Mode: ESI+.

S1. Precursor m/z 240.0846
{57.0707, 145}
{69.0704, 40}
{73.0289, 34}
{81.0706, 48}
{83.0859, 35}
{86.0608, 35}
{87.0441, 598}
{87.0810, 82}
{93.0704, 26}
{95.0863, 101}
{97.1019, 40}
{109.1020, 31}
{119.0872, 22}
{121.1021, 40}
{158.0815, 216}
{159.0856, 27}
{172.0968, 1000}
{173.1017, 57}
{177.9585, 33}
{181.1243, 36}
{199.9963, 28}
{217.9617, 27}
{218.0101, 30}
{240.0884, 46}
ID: Ion C11H14NO5+, likely [M+H]+ of C11H13NO5; structure open. Retention 4.5 min.
Peak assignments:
240.0884 C11H14NO5+ precursor
158.0815 C7H12NO3+ loss of C4H2O2
95.0863 C7H11+
87.0810 C5H11O+
87.0441 C4H7O2+
81.0706 C6H9+
69.0704 C5H9+
57.0707 C4H9+

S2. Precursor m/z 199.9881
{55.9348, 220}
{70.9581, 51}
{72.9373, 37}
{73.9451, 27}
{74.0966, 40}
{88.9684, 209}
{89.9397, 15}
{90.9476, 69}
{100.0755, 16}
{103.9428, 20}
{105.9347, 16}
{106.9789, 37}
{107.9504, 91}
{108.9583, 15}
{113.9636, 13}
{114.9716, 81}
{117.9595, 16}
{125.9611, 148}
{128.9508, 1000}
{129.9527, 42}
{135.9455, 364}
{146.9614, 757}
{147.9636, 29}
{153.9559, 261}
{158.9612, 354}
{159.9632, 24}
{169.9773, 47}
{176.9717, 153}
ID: Likely inorganic or metal-containing ion. Retention 4.2 min.

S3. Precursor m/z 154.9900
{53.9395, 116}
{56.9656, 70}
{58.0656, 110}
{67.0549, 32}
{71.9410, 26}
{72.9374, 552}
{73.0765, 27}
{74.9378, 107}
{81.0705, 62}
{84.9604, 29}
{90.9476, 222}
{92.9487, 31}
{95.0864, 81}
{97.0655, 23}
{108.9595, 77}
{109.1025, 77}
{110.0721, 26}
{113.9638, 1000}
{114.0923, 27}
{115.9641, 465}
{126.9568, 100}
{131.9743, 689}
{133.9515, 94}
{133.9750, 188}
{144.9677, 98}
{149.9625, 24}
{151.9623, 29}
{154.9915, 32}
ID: Likely inorganic or metal-containing ion. Retention 4.2 min.

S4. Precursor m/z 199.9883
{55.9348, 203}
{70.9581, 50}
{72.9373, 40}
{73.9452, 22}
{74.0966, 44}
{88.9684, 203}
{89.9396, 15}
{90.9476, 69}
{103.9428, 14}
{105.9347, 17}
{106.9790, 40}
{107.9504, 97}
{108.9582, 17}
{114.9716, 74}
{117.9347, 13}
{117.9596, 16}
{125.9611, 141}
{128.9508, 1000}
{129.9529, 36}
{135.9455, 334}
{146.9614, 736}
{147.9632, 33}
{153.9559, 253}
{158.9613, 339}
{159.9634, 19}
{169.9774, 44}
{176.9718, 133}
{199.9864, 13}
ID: Likely inorganic or metal-containing ion. Retention 4.6 min.

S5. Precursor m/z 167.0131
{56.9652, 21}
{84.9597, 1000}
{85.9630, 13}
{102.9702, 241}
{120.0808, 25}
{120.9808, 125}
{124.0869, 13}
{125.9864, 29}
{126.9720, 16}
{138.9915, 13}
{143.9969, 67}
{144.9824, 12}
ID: Likely inorganic or metal-containing ion. Retention 4.5 min.

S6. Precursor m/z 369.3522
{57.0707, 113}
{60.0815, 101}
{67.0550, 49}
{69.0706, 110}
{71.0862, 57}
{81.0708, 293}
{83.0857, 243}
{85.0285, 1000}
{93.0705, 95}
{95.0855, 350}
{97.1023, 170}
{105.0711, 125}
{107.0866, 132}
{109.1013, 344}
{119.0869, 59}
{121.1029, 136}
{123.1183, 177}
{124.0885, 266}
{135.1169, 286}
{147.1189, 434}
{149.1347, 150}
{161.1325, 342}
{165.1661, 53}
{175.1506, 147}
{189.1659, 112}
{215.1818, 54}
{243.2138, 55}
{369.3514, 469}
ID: Composition C27H45+; not identified further. Retention 4.6 min.

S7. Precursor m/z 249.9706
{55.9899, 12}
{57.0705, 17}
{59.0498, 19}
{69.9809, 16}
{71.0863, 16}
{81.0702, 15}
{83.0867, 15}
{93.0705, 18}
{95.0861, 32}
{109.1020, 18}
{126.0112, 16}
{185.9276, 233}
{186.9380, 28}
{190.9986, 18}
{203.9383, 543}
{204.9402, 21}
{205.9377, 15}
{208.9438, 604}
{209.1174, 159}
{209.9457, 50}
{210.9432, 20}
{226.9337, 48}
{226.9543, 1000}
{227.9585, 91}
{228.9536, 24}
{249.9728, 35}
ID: Likely inorganic or metal-containing ion. Retention 4.4 min.

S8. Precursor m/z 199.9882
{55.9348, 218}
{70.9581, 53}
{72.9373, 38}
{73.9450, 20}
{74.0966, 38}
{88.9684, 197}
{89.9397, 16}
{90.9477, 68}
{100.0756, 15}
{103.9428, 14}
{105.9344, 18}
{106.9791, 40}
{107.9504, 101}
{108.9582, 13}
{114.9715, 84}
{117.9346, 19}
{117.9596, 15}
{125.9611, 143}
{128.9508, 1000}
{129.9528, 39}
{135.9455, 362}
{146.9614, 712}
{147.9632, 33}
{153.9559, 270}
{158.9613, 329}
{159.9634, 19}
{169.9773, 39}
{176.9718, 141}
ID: Likely inorganic or metal-containing ion. Retention 4.4 min.

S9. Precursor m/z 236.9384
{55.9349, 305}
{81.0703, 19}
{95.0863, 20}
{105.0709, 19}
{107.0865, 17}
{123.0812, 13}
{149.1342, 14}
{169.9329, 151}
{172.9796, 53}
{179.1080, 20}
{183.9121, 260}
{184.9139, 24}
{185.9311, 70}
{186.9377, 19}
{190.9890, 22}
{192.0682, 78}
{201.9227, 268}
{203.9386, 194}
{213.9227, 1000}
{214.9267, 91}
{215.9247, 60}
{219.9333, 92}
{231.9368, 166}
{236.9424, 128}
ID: Likely inorganic or metal-containing ion. Retention 4.3 min.

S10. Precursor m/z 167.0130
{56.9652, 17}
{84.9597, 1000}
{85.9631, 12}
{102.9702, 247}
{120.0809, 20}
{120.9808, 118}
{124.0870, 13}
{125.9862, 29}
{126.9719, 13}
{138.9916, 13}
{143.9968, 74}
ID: Likely inorganic or metal-containing ion. Retention 4.3 min.

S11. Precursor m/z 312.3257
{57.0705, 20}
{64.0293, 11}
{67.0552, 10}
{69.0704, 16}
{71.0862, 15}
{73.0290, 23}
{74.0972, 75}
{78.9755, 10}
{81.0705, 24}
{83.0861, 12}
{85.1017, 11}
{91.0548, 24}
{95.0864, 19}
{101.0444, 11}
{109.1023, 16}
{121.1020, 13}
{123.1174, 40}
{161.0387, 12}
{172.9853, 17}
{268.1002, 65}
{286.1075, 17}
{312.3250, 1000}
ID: Tentative composition C20H42NO+. Retention 4.3 min.
Peak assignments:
312.3250 C20H42NO+ precursor
123.1174 C9H15+
121.1020 C9H13+
95.0864 C7H11+
85.1017 C6H13+
83.0861 C6H11+
81.0705 C6H9+
74.0972 C4H12N+
71.0862 C5H11+
69.0704 C5H9+
67.0552 C5H7+
57.0705 C4H9+

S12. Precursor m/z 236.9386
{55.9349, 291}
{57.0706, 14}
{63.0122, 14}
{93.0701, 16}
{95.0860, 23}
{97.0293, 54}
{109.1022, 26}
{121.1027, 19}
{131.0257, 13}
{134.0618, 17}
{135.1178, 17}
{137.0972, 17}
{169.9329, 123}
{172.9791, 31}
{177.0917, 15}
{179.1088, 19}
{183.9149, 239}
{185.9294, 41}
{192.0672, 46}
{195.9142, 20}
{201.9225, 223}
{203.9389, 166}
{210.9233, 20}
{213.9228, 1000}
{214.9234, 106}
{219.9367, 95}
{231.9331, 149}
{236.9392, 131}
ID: Likely inorganic or metal-containing ion. Retention 4.5 min.

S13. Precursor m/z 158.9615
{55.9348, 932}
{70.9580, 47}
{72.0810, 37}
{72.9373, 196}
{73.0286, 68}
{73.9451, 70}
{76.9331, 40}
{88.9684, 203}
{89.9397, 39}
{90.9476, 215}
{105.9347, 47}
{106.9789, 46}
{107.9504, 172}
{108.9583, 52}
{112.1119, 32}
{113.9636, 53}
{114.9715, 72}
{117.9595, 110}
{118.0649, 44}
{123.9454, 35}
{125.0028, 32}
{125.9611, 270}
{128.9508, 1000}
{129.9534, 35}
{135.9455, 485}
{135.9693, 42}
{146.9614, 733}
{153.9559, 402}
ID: Likely inorganic or metal-containing ion. Retention 4.4 min.

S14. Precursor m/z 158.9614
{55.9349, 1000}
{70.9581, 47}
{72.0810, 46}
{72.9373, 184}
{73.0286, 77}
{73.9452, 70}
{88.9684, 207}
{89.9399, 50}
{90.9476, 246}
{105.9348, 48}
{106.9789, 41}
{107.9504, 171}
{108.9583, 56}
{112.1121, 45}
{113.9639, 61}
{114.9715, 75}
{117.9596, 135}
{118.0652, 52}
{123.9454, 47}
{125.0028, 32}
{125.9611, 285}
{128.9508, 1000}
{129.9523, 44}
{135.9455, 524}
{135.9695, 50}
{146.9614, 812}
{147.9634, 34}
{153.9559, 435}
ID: Likely inorganic or metal-containing ion. Retention 4.3 min.

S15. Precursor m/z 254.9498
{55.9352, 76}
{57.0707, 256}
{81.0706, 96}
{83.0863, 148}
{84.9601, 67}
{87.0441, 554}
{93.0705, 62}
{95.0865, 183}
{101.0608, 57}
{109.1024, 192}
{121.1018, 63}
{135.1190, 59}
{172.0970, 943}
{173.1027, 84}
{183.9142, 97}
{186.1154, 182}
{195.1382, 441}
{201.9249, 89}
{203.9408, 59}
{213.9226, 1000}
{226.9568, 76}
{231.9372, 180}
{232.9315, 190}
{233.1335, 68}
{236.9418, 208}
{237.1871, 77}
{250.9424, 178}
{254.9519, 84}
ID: Likely inorganic or metal-containing ion. This scan alone may not settle the call. Retention 4.6 min.

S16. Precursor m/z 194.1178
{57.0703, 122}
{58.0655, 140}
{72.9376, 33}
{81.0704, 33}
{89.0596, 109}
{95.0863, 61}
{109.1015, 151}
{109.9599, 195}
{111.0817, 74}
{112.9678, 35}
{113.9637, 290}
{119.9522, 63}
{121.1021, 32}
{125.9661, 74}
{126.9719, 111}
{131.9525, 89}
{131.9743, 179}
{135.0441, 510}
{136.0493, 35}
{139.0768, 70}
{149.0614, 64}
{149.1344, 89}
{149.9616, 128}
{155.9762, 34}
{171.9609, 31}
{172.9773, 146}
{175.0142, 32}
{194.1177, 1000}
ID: Tentative composition C11H16NO2+. Retention 4.5 min.

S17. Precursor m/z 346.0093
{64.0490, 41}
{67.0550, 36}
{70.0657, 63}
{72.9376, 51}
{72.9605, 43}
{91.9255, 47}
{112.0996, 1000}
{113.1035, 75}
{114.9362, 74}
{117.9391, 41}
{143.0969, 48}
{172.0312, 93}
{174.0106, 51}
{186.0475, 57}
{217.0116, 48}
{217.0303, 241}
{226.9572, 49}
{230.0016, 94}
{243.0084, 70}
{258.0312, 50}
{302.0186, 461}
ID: Probably not a sample metabolite as such: iron adduct ion, FeC10H14N2O8+. This scan alone may not settle the call. Retention 4.5 min.

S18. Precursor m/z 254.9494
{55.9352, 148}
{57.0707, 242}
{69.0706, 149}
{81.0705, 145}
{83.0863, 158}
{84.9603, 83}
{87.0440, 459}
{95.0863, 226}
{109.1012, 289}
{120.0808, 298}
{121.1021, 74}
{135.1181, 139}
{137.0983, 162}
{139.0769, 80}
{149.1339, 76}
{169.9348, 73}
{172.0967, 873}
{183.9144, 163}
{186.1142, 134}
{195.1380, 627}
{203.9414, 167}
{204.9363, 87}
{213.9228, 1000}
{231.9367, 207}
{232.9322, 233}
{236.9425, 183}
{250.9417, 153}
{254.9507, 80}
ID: Unassigned. Retention 4.2 min.

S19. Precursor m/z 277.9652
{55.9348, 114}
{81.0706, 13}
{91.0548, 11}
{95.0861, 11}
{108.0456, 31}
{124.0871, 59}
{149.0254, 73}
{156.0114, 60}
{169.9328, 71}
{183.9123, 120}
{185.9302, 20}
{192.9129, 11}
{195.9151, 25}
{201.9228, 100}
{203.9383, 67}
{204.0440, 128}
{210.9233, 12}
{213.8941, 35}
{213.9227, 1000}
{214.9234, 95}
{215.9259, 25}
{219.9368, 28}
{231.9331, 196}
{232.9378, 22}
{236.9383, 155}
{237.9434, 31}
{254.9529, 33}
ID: Likely inorganic or metal-containing ion. Retention 4.6 min.

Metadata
Species: Homo sapiens
Mass spectrometer: Q Exactive
Preparation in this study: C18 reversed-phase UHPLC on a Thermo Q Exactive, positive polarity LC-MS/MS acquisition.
Material: blood plasma
Method: C18 RP-UHPLC, positive mode, Q Exactive
Title: ONR HumanStudy
